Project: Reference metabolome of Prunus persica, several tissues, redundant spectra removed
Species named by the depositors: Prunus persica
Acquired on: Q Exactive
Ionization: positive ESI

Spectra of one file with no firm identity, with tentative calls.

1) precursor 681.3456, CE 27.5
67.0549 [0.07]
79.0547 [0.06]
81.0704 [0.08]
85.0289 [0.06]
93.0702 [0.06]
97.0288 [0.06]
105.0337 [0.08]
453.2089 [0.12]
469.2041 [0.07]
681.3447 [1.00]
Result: By mass alone: 97.0288 C5H5O2+, 93.0702 C7H9+, 85.0289 C4H5O2+, 81.0704 C6H9+, 79.0547 C6H7+, 67.0549 C5H7+. Tentative formulas, best first: C33H54NaO13+ 0.12. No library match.

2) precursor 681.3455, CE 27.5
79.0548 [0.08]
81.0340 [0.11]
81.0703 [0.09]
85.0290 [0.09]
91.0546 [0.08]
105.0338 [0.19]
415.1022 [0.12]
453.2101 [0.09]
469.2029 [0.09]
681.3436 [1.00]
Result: By mass alone: 91.0546 C7H7+, 85.0290 C4H5O2+, 81.0703 C6H9+, 81.0340 C5H5O+, 79.0548 C6H7+. Formula: undetermined. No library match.

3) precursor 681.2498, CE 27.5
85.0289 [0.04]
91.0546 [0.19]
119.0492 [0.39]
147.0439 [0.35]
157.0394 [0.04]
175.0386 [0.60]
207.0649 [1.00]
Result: By mass alone: 91.0546 C7H7+. Tentative formulas, best first: C31H41N2O15+ 0.23. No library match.

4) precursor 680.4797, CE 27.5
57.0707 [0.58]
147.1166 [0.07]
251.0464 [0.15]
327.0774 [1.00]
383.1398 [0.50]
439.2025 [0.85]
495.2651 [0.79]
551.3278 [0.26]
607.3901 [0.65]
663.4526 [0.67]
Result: [M+NH4]+ of C42H63O4P, probably Tris(2,4-di-tert-butylphenyl)phosphate, CC(C)(C)c1ccc(OP(=O)(Oc2ccc(C(C)(C)C)cc2C(C)(C)C)Oc2ccc(C(C)(C)C)cc2C(C)(C)C)c(C(C)(C)C)c1. Likely class: Organic phosphoric acids and derivatives.
Ranked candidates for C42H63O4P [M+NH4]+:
  0.71 Tris(2,4-di-tert-butylphenyl)phosphate, CC(C)(C)c1ccc(OP(=O)(Oc2ccc(C(C)(C)C)cc2C(C)(C)C)Oc2ccc(C(C)(C)C)cc2C(C)(C)C)c(C(C)(C)C)c1
  0.29 not listed
Peak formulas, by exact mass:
  663.4526 = C42H64O4P+
  607.3901 = C38H56O4P+
  551.3278 = C34H48O4P+
  495.2651 = C30H40O4P+
  439.2025 = C26H32O4P+
  383.1398 = C22H24O4P+
  327.0774 = C18H16O4P+
  251.0464 = C12H12O4P+
  147.1166 = C11H15+
  57.0707 = C4H9+ (piece *C(C)(C)C)

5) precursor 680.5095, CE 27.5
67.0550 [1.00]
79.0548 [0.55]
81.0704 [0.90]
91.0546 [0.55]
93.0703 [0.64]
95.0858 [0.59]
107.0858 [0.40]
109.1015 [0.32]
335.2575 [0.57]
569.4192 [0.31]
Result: Best ion formula, uncertain: C39H70NO8+.
Peak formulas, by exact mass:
  569.4192 = C36H57O5+
  335.2575 = C21H35O3+
  109.1015 = C8H13+
  107.0858 = C8H11+
  95.0858 = C7H11+
  93.0703 = C7H9+
  91.0546 = C7H7+
  81.0704 = C6H9+
  79.0548 = C6H7+
  67.0550 = C5H7+

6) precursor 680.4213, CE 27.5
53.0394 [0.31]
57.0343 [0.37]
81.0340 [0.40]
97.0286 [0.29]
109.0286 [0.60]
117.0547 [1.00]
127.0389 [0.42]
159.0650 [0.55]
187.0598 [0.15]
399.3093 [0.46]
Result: Tentative formulas, best first: C33H62NO13+ 0.51. If right, neutral C33H58O13, [M+NH4]+. Assuming C33H62NO13+: peaks explained: 187.0598 C8H11O5+, 159.0650 C7H11O4+, 127.0389 C6H7O3+, 117.0547 C5H9O3+, 109.0286 C6H5O2+, 97.0286 C5H5O2+, 81.0340 C5H5O+, 57.0343 C3H5O+, 53.0394 C4H5+. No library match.

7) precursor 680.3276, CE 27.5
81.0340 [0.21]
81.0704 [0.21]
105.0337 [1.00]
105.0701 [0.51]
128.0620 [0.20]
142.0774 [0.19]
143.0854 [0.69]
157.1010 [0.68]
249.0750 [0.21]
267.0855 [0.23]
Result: Best ion formula, uncertain: C34H50NO13+.
Peak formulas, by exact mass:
  157.1010 = C12H13+
  143.0854 = C11H11+
  142.0774 = C11H10+•
  128.0620 = C10H8+•
  105.0701 = C8H9+
  105.0337 = C7H5O+
  81.0704 = C6H9+
  81.0340 = C5H5O+

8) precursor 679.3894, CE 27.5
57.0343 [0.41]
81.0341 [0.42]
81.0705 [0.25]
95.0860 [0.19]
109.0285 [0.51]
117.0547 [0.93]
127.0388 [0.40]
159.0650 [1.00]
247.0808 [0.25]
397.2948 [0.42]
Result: Best ion formula, uncertain: C33H59O14+.
Peak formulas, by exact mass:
  397.2948 = C23H41O5+
  247.0808 = C10H15O7+
  159.0650 = C7H11O4+
  127.0388 = C6H7O3+
  117.0547 = C5H9O3+
  109.0285 = C6H5O2+
  95.0860 = C7H11+
  81.0705 = C6H9+
  81.0341 = C5H5O+
  57.0343 = C3H5O+

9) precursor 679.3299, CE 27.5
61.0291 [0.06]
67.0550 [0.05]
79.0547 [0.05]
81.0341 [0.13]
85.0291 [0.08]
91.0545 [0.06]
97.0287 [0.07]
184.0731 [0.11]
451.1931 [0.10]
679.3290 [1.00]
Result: By mass alone: 97.0287 C5H5O2+, 91.0545 C7H7+, 85.0291 C4H5O2+, 81.0341 C5H5O+, 79.0547 C6H7+. Formula: undetermined. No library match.

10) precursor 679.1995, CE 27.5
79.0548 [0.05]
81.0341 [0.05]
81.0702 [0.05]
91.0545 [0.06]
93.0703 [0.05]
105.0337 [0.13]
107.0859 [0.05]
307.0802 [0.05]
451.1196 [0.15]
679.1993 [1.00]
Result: By mass alone: 107.0859 C8H11+, 93.0703 C7H9+, 91.0545 C7H7+, 81.0702 C6H9+, 81.0341 C5H5O+, 79.0548 C6H7+. Formula: undetermined. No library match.

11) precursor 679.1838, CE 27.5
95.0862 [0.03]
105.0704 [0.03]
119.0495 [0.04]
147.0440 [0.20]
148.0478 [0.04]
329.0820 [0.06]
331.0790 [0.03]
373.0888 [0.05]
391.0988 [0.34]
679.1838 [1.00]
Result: Ion formula C29H36NaO17+; adduct and structure open.

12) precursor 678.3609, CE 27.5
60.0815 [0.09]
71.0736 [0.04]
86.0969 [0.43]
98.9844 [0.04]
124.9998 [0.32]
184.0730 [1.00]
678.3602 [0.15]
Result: Best ion formula, uncertain: C32H57NO12P+.
Peak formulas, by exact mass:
  678.3602 = C32H57NO12P+ (precursor)
  184.0730 = C5H15NO4P+
  124.9998 = C2H6O4P+
  86.0969 = C5H12N+
  60.0815 = C3H10N+

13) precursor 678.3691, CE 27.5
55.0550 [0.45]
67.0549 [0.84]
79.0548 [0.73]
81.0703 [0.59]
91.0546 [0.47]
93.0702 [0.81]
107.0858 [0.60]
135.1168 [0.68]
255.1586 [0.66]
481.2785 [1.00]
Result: A weak lead: MGDG 23:4;O4, C32H52O14, [M+NH4]+.
Peak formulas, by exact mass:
  481.2785 = C26H41O8+
  255.1586 = C14H23O4+
  135.1168 = C10H15+
  107.0858 = C8H11+
  93.0702 = C7H9+
  91.0546 = C7H7+
  81.0703 = C6H9+
  79.0548 = C6H7+
  67.0549 = C5H7+
  55.0550 = C4H7+

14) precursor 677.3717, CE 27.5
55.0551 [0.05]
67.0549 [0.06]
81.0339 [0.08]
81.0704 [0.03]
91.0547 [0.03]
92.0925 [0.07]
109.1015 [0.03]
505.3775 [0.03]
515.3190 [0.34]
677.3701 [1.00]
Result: Best ion formula, uncertain: C31H58NaO14+.
Peak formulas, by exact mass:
  677.3701 = C31H58NaO14+ (precursor)
  515.3190 = C25H48NaO9+
  109.1015 = C8H13+
  91.0547 = C7H7+
  81.0704 = C6H9+
  81.0339 = C5H5O+
  67.0549 = C5H7+
  55.0551 = C4H7+

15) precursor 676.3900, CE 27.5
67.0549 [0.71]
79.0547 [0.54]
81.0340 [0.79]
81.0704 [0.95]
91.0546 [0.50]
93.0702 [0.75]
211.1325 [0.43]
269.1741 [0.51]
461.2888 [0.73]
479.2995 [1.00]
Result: Likely formula C33H54O13 ([M+NH4]+, ion C33H58NO13+).
Peak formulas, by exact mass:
  479.2995 = C27H43O7+
  269.1741 = C15H25O4+
  211.1325 = C12H19O3+
  93.0702 = C7H9+
  91.0546 = C7H7+
  81.0704 = C6H9+
  81.0340 = C5H5O+
  79.0547 = C6H7+
  67.0549 = C5H7+
